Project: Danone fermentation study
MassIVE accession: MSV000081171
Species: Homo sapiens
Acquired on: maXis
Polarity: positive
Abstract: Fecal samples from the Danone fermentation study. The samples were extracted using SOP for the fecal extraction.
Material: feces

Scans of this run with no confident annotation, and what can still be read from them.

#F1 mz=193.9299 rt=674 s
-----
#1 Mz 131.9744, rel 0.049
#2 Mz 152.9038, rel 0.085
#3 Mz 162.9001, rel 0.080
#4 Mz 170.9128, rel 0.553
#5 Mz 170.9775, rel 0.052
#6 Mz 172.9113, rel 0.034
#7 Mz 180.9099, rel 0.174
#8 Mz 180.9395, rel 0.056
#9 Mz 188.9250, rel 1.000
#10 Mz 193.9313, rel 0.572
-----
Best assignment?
Likely inorganic or metal-containing ion. (p = 0.80)

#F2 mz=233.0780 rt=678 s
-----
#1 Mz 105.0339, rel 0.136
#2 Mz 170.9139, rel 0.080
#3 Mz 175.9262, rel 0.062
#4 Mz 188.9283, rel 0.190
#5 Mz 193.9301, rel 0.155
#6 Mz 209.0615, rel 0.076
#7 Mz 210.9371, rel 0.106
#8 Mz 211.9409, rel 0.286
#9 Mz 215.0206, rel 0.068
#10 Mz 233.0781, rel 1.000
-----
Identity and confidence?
The ion is C11H14NaO4+. This ion alone may not settle the call.

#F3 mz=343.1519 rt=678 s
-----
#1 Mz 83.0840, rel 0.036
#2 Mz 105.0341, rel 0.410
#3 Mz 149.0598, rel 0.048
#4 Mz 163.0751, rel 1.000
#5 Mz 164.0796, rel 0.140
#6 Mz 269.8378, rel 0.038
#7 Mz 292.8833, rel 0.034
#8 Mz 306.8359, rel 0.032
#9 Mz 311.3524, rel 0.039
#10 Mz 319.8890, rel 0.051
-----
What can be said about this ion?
Tentatively Di(propylene glycol) dibenzoate, CC(COCC(C)OC(=O)c1ccccc1)OC(=O)c1ccccc1 or a related isomer (C20H22O5, [M+H]+). This scan alone may not settle the call. (p = 0.70).
Assigned peaks: 105.0341 = C7H5O+ | 149.0598 = C9H9O2+ | 163.0751 = C10H11O2+
Structure candidates for C20H22O5 [M+H]+, most likely first: Di(propylene glycol) dibenzoate, CC(COCC(C)OC(=O)c1ccccc1)OC(=O)c1ccccc1: 0.47 | 2-(2-benzoyloxypropoxy)propyl benzoate, CC(COC(=O)c1ccccc1)OCC(C)OC(=O)c1ccccc1: 0.07 | 3-(3-benzoyloxypropoxy)propyl benzoate, O=C(OCCCOCCCOC(=O)c1ccccc1)c1ccccc1: 0.05 | not listed: 0.41

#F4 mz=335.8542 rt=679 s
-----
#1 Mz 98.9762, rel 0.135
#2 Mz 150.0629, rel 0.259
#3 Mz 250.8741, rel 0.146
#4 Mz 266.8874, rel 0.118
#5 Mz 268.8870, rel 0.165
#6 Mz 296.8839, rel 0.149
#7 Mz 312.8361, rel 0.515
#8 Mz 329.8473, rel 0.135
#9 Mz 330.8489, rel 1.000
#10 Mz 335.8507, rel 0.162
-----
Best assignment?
Likely inorganic or metal-containing ion. (p = 0.65)

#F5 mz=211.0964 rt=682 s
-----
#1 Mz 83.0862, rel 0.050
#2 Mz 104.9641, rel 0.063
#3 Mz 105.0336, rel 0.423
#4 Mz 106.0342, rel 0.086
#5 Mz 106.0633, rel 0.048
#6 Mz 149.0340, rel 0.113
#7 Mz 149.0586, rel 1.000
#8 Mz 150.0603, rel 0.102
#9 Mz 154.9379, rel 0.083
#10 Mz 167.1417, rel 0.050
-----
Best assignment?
[M+H]+ of C11H14O4, probably 2-(2-Hydroxyethoxy)ethyl benzoate, O=C(OCCOCCO)c1ccccc1. Class: Benzene and substituted derivatives. This scan alone may not settle the call. (p = 0.77).
Assigned peaks: 83.0862 = C6H11+ | 105.0336 = C7H5O+ benzoyl | 149.0586 = C9H9O2+ (C2H6O2 lost)
Structure candidates for C11H14O4 [M+H]+, most likely first: 2-(2-Hydroxyethoxy)ethyl benzoate, O=C(OCCOCCO)c1ccccc1: 0.77 | not listed: 0.23

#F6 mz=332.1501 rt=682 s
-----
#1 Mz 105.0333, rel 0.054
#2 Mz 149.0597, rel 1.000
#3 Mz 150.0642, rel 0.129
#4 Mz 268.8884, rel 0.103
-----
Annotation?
[M+NH4]+ of C18H18O5, probably Diethylene glycol dibenzoate, O=C(OCCOCCOC(=O)c1ccccc1)c1ccccc1. This scan alone may not settle the call. (p = 0.73).
Assigned peaks: 105.0333 = C7H5O+ benzoyl | 149.0597 = C9H9O2+
Structure candidates for C18H18O5 [M+NH4]+, most likely first: Diethylene glycol dibenzoate, O=C(OCCOCCOC(=O)c1ccccc1)c1ccccc1: 0.73 | not listed: 0.27

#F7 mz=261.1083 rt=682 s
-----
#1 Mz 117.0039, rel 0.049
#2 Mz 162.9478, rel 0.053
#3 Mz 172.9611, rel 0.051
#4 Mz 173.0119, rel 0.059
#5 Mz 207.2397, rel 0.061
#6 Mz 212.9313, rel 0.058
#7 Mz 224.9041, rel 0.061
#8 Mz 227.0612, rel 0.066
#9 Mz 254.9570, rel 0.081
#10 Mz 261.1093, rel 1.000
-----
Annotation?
Best ion formula, uncertain: C13H18NaO4+. This ion alone may not settle the call.

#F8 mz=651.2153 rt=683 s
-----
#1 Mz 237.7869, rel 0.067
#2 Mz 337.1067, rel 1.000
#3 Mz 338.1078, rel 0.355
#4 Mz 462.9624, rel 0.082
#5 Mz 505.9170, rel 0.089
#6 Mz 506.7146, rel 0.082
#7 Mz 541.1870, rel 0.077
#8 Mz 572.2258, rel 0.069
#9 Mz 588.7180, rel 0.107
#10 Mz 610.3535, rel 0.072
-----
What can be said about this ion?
Best ion formula, uncertain: C36H36NaO10+. This scan alone may not settle the call. (p = 0.78).
Assigned peaks: 337.1067 = C20H17O5+ | 541.1870 = C32H29O8+

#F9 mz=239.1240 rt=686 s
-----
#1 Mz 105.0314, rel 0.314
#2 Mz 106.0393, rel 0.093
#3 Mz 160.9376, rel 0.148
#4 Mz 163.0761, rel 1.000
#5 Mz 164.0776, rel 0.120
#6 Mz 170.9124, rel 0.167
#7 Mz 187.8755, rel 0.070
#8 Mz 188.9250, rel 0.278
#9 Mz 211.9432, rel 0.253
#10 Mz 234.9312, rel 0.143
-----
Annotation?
Best ion formula, uncertain: C11H20NaO4+. This scan alone may not settle the call.

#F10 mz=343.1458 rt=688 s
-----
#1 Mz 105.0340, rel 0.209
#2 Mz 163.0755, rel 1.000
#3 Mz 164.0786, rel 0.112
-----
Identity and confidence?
Best ion formula, uncertain: C19H23N2O2S+. This scan alone may not settle the call. (p = 0.70).
Assigned peaks: 105.0340 = C7H5O+ | 163.0755 = C10H11O2+

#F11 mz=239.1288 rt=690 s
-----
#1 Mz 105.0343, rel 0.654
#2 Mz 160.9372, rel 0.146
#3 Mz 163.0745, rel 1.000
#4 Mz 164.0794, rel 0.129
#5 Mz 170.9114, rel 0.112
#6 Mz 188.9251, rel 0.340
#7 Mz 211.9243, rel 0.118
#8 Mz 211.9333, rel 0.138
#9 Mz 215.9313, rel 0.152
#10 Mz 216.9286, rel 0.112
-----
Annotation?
Likely formula C13H18O4 ([M+H]+, ion C13H19O4+). This scan alone may not settle the call. (p = 0.88).
Assigned peaks: 105.0343 = C7H5O+ | 163.0745 = C10H11O2+ (C3H8O2 lost)
Structure candidates for C13H18O4 [M+H]+, most likely first: 1-(2-hydroxypropoxy)propan-2-yl benzoate, CC(O)COCC(C)OC(=O)c1ccccc1: 0.26 | 1-(1-hydroxypropan-2-yloxy)propan-2-yl benzoate, CC(CO)OCC(C)OC(=O)c1ccccc1: 0.06 | not listed: 0.68

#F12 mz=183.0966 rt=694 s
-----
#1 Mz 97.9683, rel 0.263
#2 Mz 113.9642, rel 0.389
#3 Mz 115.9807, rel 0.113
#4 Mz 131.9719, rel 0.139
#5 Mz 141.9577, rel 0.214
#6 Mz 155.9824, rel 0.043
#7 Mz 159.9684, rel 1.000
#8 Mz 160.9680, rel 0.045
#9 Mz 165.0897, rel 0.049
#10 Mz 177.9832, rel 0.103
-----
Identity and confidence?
Likely inorganic or metal-containing ion. (p = 0.80)

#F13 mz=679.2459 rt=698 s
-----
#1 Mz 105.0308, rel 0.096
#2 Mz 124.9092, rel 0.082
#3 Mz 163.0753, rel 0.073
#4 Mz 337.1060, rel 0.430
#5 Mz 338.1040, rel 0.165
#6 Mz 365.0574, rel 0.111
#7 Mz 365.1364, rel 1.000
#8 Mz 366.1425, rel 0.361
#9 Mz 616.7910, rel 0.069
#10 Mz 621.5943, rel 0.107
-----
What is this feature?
Best ion formula, uncertain: C35H35N8O5S+. (p = 0.58).
Structure candidates for C35H34N8O5S [M+H]+, most likely first: [C-]#[N+]C(=Cc1cc2c(s1)-c1ccc(N(C)CCOC(=O)NCc3ccc(COc4nc(N)nc5nc[nH]c45)cc3)cc1C2(C)C)C(=O)OC: 0.19 | COC(=O)C(C#N)=Cc1cc2c(s1)-c1ccc(N(C)CCOC(=O)NCc3ccc(COc4nc(N)nc5nc[nH]c45)cc3)cc1C2(C)C: 0.08 | not listed: 0.73

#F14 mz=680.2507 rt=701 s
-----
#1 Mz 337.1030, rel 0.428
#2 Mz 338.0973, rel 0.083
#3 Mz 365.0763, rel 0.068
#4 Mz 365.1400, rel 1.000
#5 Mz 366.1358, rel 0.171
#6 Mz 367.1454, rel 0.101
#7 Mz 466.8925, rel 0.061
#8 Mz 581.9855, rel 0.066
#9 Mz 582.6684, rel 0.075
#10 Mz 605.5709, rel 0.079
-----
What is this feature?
Best ion formula, uncertain: C35H35N8O5S+. What was isolated is the M+1 isotope of that ion. (p = 0.58)

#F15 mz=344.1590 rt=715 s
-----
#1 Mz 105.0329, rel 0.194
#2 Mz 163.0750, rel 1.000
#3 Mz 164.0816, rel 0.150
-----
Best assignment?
Best ion formula, uncertain: C20H23O5+. What was isolated is the M+1 isotope of that ion. (p = 0.57)

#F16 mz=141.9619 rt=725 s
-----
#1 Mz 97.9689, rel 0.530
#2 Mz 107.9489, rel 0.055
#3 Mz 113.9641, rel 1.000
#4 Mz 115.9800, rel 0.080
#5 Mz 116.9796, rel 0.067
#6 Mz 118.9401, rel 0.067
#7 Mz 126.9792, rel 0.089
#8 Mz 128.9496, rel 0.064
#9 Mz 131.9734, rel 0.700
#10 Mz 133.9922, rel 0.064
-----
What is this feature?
Likely inorganic or metal-containing ion. (p = 0.80)

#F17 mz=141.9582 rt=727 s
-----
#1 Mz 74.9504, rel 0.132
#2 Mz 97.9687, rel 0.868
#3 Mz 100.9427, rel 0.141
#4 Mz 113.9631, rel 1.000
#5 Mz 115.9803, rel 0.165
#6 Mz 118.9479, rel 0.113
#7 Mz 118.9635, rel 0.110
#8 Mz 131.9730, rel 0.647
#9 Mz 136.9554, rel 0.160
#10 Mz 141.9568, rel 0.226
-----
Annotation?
Likely inorganic or metal-containing ion. (p = 0.80)

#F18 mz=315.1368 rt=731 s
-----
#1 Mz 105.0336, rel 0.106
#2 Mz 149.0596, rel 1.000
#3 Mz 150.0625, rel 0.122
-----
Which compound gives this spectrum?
Tentative formulas, best first: C14H23N2O4S+ (100% of fragment height).

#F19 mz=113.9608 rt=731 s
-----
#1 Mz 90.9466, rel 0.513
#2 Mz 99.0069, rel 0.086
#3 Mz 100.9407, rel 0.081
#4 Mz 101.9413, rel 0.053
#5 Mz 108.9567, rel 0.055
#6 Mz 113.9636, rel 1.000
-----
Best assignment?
Likely inorganic or metal-containing ion. (p = 0.80)

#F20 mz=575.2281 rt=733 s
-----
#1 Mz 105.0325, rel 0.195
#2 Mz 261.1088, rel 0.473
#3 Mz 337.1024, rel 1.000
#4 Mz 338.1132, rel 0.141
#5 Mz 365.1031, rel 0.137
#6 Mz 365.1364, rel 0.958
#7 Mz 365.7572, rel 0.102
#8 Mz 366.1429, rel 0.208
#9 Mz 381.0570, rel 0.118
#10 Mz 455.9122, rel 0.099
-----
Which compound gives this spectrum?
Best ion formula, uncertain: C31H36NaO9+. This scan alone may not settle the call. (p = 0.68).
Assigned peaks: 105.0325 = C7H5O+ | 261.1088 = C13H18NaO4+ | 337.1024 = C18H18NaO5+ | 365.1031 = C21H17O6+ | 366.1429 = C20H23NaO5+• | 381.0570 = C18H14NaO8+

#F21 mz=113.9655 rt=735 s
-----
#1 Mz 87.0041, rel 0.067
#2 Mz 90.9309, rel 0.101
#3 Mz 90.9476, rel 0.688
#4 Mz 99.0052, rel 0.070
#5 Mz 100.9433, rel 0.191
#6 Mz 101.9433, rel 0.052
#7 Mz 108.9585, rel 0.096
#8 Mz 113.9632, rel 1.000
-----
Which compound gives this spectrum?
Reads as iron adduct ion (FeC2H4NO+). (p = 0.96)

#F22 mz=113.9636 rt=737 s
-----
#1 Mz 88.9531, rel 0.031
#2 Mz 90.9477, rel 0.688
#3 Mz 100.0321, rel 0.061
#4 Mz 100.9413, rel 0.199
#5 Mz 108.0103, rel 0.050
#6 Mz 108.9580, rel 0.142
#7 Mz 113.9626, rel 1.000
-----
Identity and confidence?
Likely inorganic or metal-containing ion. (p = 0.80)

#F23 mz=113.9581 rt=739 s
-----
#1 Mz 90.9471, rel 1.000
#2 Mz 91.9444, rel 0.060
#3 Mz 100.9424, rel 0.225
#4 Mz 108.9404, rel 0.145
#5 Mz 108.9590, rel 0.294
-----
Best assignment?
Likely inorganic or metal-containing ion. This scan alone may not settle the call. (p = 0.68)

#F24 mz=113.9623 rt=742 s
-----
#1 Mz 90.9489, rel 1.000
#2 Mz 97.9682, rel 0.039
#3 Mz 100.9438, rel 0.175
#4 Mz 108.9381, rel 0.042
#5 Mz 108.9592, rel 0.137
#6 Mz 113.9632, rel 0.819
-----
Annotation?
Likely inorganic or metal-containing ion. This scan alone may not settle the call. (p = 0.63)

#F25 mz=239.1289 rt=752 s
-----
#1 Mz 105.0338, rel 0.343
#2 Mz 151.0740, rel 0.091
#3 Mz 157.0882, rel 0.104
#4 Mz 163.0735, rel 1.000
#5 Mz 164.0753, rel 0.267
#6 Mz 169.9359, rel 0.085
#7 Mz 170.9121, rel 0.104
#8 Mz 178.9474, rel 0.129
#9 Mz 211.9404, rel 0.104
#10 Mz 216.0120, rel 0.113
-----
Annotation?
The ion is C13H19O4+. This scan alone may not settle the call. Much of the strong signal is not assigned to this ion.

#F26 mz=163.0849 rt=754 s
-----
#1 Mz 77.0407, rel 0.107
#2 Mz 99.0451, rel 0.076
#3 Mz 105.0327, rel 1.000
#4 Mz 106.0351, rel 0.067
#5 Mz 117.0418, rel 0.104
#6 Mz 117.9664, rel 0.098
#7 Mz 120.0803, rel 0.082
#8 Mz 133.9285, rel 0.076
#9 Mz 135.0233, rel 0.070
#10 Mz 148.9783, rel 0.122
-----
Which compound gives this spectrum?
Precursor loses C2H6O to 117.0418. Fragments with one fitting formula: 120.0803 C8H10N+.

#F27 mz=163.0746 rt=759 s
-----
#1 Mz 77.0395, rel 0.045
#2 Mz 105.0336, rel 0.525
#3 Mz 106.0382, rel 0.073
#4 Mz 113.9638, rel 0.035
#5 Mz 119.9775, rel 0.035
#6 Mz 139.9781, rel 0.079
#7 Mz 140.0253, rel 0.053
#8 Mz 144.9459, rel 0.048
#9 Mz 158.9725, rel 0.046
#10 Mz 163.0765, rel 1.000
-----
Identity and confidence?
Likely formula C10H10O2 ([M+H]+, ion C10H11O2+). This scan alone may not settle the call. (p = 0.73).
Assigned peaks: 105.0336 = C7H5O+ (C3H6O lost) | 163.0765 = precursor
Structure candidates for C10H10O2 [M+H]+, most likely first: Allyl benzoate, C=CCOC(=O)c1ccccc1: 0.11 | Benzoylacetone, CC(=O)CC(=O)c1ccccc1: 0.09 | 1-(7-methoxycyclohepta-1,3,4,6-tetraen-1-yl)ethanone, COC1=CC=C=CC=C1C(C)=O: 0.06 | [6-(2-methoxyethenyl)cyclohexa-2,4-dien-1-ylidene]methanone, COC=CC1C=CC=CC1=C=O: 0.04 | 1-hexa-1,3,5-triynoxybutan-2-ol, C#CC#CC#COCC(O)CC: 0.04 | not listed: 0.66

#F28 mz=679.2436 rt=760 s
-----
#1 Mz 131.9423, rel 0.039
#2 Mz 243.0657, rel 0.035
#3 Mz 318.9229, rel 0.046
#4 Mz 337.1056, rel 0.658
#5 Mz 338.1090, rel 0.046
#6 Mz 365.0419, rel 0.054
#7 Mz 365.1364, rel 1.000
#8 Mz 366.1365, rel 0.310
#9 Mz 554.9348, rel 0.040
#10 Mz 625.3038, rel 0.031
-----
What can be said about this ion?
Best ion formula, uncertain: C35H35N8O5S+. This scan alone may not settle the call. (p = 0.72).
Structure candidates for C35H34N8O5S [M+H]+, most likely first: [C-]#[N+]C(=Cc1cc2c(s1)-c1ccc(N(C)CCOC(=O)NCc3ccc(COc4nc(N)nc5nc[nH]c45)cc3)cc1C2(C)C)C(=O)OC: 0.20 | COC(=O)C(C#N)=Cc1cc2c(s1)-c1ccc(N(C)CCOC(=O)NCc3ccc(COc4nc(N)nc5nc[nH]c45)cc3)cc1C2(C)C: 0.10 | not listed: 0.70

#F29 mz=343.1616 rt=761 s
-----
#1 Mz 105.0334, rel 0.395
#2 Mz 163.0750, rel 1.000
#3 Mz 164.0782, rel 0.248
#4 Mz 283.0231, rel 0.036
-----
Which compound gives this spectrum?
Tentative formulas, best first: C14H23N4O6+ (52% of fragment height).

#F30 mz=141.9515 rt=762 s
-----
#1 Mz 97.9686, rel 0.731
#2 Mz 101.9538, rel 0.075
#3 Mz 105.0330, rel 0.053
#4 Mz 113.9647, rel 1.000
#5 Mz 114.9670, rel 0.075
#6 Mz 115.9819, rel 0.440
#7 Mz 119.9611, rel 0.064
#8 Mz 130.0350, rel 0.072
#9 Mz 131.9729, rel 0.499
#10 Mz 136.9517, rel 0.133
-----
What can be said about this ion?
Likely inorganic or metal-containing ion. (p = 0.80)

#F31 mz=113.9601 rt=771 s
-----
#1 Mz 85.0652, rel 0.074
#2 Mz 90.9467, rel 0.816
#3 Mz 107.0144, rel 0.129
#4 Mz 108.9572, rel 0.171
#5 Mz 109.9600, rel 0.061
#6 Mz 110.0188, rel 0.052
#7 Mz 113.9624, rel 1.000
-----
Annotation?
Likely inorganic or metal-containing ion. This scan alone may not settle the call. (p = 0.76)

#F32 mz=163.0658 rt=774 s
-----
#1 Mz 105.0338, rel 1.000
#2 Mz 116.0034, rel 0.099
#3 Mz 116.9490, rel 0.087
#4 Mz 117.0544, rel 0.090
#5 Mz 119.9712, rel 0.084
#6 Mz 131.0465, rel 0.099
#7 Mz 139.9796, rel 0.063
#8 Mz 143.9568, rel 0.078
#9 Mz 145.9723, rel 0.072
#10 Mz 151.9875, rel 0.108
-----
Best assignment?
No confident match or formula.
